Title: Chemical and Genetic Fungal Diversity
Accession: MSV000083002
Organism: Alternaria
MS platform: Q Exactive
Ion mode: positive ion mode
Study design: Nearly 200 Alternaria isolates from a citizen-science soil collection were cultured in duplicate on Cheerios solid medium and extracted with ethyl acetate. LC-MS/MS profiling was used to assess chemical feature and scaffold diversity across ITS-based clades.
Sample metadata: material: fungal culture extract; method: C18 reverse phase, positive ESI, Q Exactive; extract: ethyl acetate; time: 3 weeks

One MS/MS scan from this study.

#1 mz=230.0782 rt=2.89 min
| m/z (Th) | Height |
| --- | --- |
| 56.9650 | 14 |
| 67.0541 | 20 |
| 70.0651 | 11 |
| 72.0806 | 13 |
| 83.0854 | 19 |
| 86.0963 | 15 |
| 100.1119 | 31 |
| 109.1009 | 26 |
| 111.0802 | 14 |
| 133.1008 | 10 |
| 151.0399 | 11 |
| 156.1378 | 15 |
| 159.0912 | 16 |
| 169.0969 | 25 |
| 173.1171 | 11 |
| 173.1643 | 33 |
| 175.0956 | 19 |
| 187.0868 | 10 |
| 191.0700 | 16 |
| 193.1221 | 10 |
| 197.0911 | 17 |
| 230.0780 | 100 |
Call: The ion is C11H13NNaO3+. Another ion of the same compound would help confirm this.
